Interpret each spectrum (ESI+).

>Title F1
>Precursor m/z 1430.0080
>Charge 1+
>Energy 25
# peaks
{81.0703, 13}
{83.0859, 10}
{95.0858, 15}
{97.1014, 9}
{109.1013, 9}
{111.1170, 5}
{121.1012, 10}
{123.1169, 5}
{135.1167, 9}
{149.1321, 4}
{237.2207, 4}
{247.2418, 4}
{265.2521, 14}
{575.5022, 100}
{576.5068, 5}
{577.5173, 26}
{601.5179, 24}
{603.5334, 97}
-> Ion formula C79H147O17P2+; adduct and structure open. Some main peaks are unassigned, so the spectrum may be mixed. Elutes at 16.9 min.

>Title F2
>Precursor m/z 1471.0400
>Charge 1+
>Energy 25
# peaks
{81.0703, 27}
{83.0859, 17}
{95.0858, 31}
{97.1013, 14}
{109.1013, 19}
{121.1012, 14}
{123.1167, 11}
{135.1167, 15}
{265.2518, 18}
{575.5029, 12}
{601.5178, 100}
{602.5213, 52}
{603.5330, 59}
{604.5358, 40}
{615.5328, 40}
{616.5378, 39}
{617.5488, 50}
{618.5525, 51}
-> Tentative composition C81H150NO17P2+. Another ion of the same compound would help confirm this. Some main peaks are unassigned, so the spectrum may be mixed. Elutes at 16.9 min.

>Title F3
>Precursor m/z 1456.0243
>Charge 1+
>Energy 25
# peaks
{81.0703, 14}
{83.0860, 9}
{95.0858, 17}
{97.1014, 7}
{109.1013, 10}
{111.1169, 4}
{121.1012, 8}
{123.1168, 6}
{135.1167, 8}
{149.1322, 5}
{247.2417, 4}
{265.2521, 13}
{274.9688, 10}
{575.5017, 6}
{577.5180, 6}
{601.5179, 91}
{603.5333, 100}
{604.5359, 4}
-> Ion formula C81H149O17P2+; adduct and structure open. Some main peaks are unassigned, so the spectrum may be mixed. Elutes at 16.9 min.

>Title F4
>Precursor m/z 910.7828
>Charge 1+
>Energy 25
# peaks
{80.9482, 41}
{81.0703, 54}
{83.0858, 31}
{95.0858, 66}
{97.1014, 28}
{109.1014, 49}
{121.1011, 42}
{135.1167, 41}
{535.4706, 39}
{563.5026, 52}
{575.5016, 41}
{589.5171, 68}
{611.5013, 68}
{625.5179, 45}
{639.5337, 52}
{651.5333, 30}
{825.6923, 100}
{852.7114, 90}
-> Tentative composition C56H105NNaO6+. Another ion of the same compound would help confirm this. (p = 0.80). Elutes at 16.9 min.
Assigned peaks: 81.0703 C6H9+; 83.0858 C6H11+; 95.0858 C7H11+; 97.1014 C7H13+; 109.1014 C8H13+; 121.1011 C9H13+; 135.1167 C10H15+; 535.4706 C32H64NaO4+; 575.5016 C35H68NaO4+; 589.5171 C36H70NaO4+; 611.5013 C38H68NaO4+; 625.5179 C39H70NaO4+; 639.5337 C40H72NaO4+; 651.5333 C41H72NaO4+; 825.6923 C51H94NaO6+ (loss of C5H11N)

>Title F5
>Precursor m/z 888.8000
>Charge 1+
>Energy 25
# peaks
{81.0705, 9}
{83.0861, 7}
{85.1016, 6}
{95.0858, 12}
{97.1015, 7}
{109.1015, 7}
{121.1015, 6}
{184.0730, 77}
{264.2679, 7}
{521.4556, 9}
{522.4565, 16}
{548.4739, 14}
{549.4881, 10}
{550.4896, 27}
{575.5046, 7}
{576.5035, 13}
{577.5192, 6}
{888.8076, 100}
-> Small ions: 121.1015 C9H13+, 109.1015 C8H13+, 97.1015 C7H13+, 95.0858 C7H11+, 85.1016 C6H13+, 83.0861 C6H11+. Formula: undetermined. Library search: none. Elutes at 16.9 min.

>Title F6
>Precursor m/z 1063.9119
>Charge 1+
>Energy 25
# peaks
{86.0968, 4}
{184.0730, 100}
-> [M+H]+ of C64H123N2O7P; a weak lead is CCCCCCCCC=CCCCCCCCCCCCCCC(=O)OC(C=CCCCCCCCCCCCCC)C(COP(=O)([O-])OCC[N+](C)(C)C)NC(=O)CCCCCC=CCCCCCCCCC or something close to it. (p = 0.51). Elutes at 17.0 min.
Assigned peaks: 184.0730 C5H15NO4P+

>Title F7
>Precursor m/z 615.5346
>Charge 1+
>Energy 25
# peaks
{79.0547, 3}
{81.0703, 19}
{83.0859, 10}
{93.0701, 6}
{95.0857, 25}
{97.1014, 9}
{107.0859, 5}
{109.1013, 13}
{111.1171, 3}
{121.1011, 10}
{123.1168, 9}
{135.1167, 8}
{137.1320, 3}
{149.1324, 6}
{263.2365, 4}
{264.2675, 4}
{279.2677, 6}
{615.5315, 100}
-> Ion C40H71O4+, likely [M+H-H2O]+ of C40H72O5; structure open. (p = 0.84). Elutes at 17.0 min.
Assigned peaks: 79.0547 C6H7+; 81.0703 C6H9+; 83.0859 C6H11+; 93.0701 C7H9+; 95.0857 C7H11+; 97.1014 C7H13+; 107.0859 C8H11+; 109.1013 C8H13+; 111.1171 C8H15+; 121.1011 C9H13+; 123.1168 C9H15+; 135.1167 C10H15+; 137.1320 C10H17+; 149.1324 C11H17+; 263.2365 C18H31O+; 279.2677 C19H35O+; 615.5315 C40H71O4+ (precursor)

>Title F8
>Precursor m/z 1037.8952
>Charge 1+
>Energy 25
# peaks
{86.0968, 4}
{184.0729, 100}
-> [M+H]+ of C62H121N2O7P; a weak lead is CCCCCCCCC=CCCCCCCCCCCCC(=O)NC(COP(=O)([O-])OCC[N+](C)(C)C)C(C=CCCCCCCCCCCCC)OC(=O)CCCCCCCCCCCCCCCCC or something close to it. Class: Sphingolipids. (p = 0.51). Elutes at 17.0 min.
Assigned peaks: 86.0968 C5H12N+; 184.0729 C5H15NO4P+

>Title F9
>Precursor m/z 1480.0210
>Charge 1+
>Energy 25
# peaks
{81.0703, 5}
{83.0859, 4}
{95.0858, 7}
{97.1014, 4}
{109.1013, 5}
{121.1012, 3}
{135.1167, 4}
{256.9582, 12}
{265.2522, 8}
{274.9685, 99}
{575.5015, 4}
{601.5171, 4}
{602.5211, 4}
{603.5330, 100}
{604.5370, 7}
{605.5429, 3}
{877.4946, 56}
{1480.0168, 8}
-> Tentative composition C81H150NaO17P2+. Some main peaks are unassigned, so the spectrum may be mixed. Elutes at 17.0 min.

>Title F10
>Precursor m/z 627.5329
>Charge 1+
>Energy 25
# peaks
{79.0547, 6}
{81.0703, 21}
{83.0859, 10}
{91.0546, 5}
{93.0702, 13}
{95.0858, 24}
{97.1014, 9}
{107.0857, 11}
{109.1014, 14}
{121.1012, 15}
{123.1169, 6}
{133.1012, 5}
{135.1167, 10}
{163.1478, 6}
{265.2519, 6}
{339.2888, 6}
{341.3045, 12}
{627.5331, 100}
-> Tentative composition C41H71O4+. (p = 0.87). Elutes at 17.0 min.
Assigned peaks: 79.0547 C6H7+; 81.0703 C6H9+; 83.0859 C6H11+; 91.0546 C7H7+; 93.0702 C7H9+; 95.0858 C7H11+; 97.1014 C7H13+; 107.0857 C8H11+; 109.1014 C8H13+; 121.1012 C9H13+; 123.1169 C9H15+; 133.1012 C10H13+; 135.1167 C10H15+; 163.1478 C12H19+; 265.2519 C18H33O+; 339.2888 C21H39O3+; 341.3045 C21H41O3+; 627.5331 C41H71O4+ (precursor)

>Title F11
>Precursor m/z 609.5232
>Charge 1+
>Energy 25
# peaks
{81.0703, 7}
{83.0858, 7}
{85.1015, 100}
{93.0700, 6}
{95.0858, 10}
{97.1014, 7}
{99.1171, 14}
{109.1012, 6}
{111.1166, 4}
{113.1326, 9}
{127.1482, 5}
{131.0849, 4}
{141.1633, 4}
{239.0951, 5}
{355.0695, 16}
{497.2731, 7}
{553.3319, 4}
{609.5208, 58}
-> Tentative formulas, best first: C41H69O3+, score 0.75. Top candidate: [M+H]+ of C41H68O3. If C41H69O3+: fragment formulas: 141.1633 C10H21+, 131.0849 C10H11+, 127.1482 C9H19+, 113.1326 C8H17+, 111.1166 C8H15+, 109.1012 C8H13+, 99.1171 C7H15+, 97.1014 C7H13+, 95.0858 C7H11+, 93.0700 C7H9+, 85.1015 C6H13+, 83.0858 C6H11+, 81.0703 C6H9+. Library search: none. Elutes at 17.0 min.

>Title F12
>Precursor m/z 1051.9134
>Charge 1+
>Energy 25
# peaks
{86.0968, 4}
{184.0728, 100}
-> Ion C63H124N2O7P+, likely [M+NH4]+ of C63H120NO7P; structure open. (p = 0.72). Elutes at 17.0 min.
Candidates for C63H123N2O7P [M+H]+, with the chance of each: CCCCCCCCC=CCCCCCCCCCCCCCC(=O)OC(C=CCCCCCCCCCCCCC)C(COP(=O)([O-])OCC[N+](C)(C)C)NC(=O)CCCCCCCCCCCCCCC 0.06; CCCCCCCCC=CCCCCCCCCCCCC(=O)OC(C=CCCCCCCCCCCCCC)C(COP(=O)([O-])OCC[N+](C)(C)C)NC(=O)CCCCCCCCCCCCCCCCC 0.04; other 0.90
Assigned peaks: 184.0728 C5H15NO4P+

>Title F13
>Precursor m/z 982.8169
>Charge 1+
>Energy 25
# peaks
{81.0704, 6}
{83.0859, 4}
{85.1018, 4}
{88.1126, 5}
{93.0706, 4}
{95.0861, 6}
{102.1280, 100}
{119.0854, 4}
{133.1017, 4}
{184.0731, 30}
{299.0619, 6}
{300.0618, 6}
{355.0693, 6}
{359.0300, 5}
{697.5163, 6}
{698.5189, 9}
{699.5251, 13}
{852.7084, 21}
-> Small ions: 102.1280 C6H16N+, 95.0861 C7H11+, 88.1126 C5H14N+, 81.0704 C6H9+. Formula: undetermined. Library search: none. Elutes at 17.0 min.

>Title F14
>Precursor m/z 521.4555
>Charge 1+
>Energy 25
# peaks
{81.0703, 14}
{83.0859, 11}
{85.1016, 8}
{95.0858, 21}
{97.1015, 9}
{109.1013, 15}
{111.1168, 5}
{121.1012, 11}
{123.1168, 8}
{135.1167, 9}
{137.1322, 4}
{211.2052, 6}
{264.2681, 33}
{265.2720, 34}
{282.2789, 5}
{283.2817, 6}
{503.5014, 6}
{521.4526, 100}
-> Small ions: 137.1322 C10H17+, 135.1167 C10H15+, 123.1168 C9H15+, 121.1012 C9H13+, 111.1168 C8H15+, 109.1013 C8H13+, 97.1015 C7H13+, 95.0858 C7H11+, 85.1016 C6H13+, 83.0859 C6H11+, 81.0703 C6H9+. Formula: undetermined. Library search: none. Elutes at 17.0 min.

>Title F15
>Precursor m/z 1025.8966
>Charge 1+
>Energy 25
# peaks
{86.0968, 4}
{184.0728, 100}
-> [M+H]+ of C61H121N2O7P; a weak lead is CCCCCCCCCCCCC=CC(OC(=O)CCCCCCCCCCCCCCCCCCCCC)C(COP(=O)(O)OCC[N+](C)(C)C)NC(=O)CCCCCCCCCCCCCCCC or something close to it. (p = 0.51). Elutes at 17.0 min.
Assigned peaks: 86.0968 C5H12N+; 184.0728 C5H15NO4P+

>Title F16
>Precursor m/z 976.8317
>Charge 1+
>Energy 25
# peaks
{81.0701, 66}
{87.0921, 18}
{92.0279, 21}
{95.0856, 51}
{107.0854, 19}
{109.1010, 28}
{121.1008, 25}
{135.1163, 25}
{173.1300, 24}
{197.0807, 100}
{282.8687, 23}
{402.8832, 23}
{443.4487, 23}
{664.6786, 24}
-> Tentative composition C63H110NO6+. (p = 0.70). Elutes at 17.0 min.
Assigned peaks: 81.0701 C6H9+; 95.0856 C7H11+; 107.0854 C8H11+; 109.1010 C8H13+; 121.1008 C9H13+; 135.1163 C10H15+; 197.0807 C10H13O4+; 443.4487 C31H57N+•

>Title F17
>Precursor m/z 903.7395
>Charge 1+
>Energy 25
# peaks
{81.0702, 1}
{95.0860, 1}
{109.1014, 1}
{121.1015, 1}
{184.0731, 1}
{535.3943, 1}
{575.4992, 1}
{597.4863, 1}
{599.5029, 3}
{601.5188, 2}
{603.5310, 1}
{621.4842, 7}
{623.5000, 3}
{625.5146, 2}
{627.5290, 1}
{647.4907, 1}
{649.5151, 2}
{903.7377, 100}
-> Tentative composition C57H100NaO6+. Elutes at 17.0 min.
Assigned peaks: 81.0702 C6H9+; 95.0860 C7H11+; 109.1014 C8H13+; 121.1015 C9H13+; 603.5310 C37H72NaO4+; 621.4842 C39H66NaO4+; 623.5000 C39H68NaO4+; 649.5151 C41H70NaO4+; 903.7377 C57H100NaO6+ (precursor)

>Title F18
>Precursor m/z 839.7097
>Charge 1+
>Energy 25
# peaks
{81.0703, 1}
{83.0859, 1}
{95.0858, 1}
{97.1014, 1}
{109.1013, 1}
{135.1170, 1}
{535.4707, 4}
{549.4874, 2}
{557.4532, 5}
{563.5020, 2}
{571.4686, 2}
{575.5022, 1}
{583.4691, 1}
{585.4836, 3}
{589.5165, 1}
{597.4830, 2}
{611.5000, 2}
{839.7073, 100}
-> Ion C52H96NaO6+, likely [M+Na]+ of C52H96O6; structure open. Class: Glycerolipids. (p = 0.93). Elutes at 17.0 min.
Assigned peaks: 81.0703 C6H9+; 83.0859 C6H11+; 95.0858 C7H11+; 97.1014 C7H13+; 109.1013 C8H13+; 135.1170 C10H15+; 557.4532 C34H62NaO4+; 571.4686 C35H64NaO4+; 583.4691 C36H64NaO4+; 589.5165 C36H70NaO4+; 611.5000 C38H68NaO4+; 839.7073 C52H96NaO6+ (precursor)

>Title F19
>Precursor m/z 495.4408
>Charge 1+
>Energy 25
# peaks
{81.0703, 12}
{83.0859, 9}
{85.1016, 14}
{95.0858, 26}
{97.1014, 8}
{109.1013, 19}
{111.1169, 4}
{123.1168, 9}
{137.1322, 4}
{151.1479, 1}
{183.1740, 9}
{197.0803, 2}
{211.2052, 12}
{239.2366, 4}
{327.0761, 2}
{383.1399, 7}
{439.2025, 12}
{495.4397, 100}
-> Ion formula C31H59O4+; adduct and structure open. Class: Glycerolipids. (p = 0.98). Elutes at 17.1 min.
Assigned peaks: 81.0703 C6H9+; 83.0859 C6H11+; 85.1016 C6H13+; 95.0858 C7H11+; 97.1014 C7H13+; 109.1013 C8H13+; 111.1169 C8H15+; 123.1168 C9H15+; 137.1322 C10H17+; 151.1479 C11H19+; 183.1740 C12H23O+; 211.2052 C14H27O+; 239.2366 C16H31O+; 495.4397 C31H59O4+ (precursor)

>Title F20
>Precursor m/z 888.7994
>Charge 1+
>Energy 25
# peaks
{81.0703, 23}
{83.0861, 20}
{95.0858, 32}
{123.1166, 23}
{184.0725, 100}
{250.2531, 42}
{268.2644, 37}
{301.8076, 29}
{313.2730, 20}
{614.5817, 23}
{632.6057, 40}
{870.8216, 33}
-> Small ions: 123.1166 C9H15+, 95.0858 C7H11+, 83.0861 C6H11+, 81.0703 C6H9+. Formula: undetermined. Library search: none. Elutes at 17.1 min.

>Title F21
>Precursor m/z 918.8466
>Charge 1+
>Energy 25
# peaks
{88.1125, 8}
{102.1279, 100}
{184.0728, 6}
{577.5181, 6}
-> Tentative composition C58H112NO6+. Class: Glycerolipids. (p = 0.88). Elutes at 17.1 min.
Assigned peaks: 577.5181 C37H69O4+

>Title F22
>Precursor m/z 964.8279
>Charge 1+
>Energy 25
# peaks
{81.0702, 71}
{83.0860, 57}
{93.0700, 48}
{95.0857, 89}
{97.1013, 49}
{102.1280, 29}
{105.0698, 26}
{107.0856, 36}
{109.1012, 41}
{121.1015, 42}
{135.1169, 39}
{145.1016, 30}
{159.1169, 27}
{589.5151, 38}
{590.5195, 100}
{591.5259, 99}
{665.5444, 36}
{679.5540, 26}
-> Ion formula C62H110NO6+; adduct and structure open. This scan alone may not settle the call. (p = 0.96). Elutes at 17.1 min.
Assigned peaks: 81.0702 C6H9+; 83.0860 C6H11+; 93.0700 C7H9+; 95.0857 C7H11+; 97.1013 C7H13+; 105.0698 C8H9+; 107.0856 C8H11+; 109.1012 C8H13+; 121.1015 C9H13+; 135.1169 C10H15+; 145.1016 C11H13+; 159.1169 C12H15+; 679.5540 C44H73NO4+•

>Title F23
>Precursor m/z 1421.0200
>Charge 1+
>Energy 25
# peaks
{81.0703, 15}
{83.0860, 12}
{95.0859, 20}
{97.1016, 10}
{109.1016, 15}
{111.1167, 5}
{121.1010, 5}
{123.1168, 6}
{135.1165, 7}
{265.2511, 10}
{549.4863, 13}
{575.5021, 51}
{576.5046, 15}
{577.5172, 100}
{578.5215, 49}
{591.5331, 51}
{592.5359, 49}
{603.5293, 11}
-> Ion formula C77H148NO17P2+; adduct and structure open. Another ion of the same compound would help confirm this. Some main peaks are unassigned, so the spectrum may be mixed. Elutes at 17.1 min.

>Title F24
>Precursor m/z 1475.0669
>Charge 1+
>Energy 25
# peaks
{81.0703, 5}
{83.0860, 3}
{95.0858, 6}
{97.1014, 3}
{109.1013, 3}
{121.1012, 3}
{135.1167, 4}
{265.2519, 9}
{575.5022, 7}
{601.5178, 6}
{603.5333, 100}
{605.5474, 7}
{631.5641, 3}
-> Ion formula C81H154NO17P2+; adduct and structure open. Some main peaks are unassigned, so the spectrum may be mixed. Elutes at 17.1 min.

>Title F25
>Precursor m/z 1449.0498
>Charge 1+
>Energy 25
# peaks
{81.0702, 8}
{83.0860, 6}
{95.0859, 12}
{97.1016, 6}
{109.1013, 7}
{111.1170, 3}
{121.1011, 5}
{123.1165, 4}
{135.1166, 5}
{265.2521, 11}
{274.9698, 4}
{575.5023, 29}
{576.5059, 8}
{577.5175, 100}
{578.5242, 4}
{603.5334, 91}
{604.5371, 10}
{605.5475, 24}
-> Ion formula C79H152NO17P2+; adduct and structure open. Some main peaks are unassigned, so the spectrum may be mixed. Elutes at 17.1 min.

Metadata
Organism: Homo sapiens
Instrument: ABI Sciex 6600 TripleTOF
Material: Cultured cells
Genotype: circLARP2 knockout
Strain: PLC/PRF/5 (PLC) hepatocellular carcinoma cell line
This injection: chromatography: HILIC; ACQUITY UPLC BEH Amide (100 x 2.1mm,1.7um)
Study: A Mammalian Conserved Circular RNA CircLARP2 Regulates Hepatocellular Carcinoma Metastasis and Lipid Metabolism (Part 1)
